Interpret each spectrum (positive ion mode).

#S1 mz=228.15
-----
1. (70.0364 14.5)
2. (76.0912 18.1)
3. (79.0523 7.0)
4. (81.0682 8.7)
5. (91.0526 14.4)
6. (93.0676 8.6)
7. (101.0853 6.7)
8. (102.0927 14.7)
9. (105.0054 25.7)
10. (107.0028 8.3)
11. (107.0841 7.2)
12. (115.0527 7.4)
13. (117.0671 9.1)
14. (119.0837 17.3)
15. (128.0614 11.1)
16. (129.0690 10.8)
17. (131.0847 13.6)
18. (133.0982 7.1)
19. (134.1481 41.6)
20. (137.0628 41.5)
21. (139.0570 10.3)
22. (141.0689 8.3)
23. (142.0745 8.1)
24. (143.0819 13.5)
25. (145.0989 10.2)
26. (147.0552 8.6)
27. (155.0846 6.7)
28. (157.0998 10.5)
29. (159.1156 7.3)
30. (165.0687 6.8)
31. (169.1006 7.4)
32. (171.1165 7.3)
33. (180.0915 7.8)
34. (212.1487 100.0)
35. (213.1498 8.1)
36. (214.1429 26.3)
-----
By mass alone: 171.1165 C13H15+. No formula scored well. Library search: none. RT = 8.6 min

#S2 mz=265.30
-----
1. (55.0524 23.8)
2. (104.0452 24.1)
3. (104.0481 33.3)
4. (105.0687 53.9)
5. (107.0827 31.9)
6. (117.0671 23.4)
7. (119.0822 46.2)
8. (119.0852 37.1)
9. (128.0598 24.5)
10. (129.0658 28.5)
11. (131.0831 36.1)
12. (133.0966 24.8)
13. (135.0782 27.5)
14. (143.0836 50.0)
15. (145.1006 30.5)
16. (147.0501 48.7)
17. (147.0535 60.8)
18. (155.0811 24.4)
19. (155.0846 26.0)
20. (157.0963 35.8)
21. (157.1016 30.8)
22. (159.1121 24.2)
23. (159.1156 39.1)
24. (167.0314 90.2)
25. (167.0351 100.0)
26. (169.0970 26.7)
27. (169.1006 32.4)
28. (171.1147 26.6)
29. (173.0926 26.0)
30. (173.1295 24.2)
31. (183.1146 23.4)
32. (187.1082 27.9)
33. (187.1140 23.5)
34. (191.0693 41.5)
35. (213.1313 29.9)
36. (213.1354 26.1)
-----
No formula scored well. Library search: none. RT = 8.6 min

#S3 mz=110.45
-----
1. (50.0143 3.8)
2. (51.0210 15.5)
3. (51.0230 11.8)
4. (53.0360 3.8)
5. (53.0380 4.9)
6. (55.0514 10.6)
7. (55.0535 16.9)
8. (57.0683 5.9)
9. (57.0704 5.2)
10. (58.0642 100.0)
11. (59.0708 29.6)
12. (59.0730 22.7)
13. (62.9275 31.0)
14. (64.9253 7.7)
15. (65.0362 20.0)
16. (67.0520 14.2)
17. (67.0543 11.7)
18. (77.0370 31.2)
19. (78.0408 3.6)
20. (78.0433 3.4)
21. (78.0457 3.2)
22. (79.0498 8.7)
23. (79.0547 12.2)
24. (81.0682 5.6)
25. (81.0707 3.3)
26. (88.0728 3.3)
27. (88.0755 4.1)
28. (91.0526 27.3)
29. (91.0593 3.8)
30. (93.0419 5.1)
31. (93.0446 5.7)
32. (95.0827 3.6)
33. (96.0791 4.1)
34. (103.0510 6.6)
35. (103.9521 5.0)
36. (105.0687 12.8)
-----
No formula scored well. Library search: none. RT = 8.6 min

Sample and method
Organism listed for the study: Water
Preparation in this study: Passive sampler HLB disks freeze-dried, spiked with isotope-labelled standards, extracted with acetone, exchanged to methanol; reversed-phase LC-HRMS, pre-defined or in-house method.
Sample: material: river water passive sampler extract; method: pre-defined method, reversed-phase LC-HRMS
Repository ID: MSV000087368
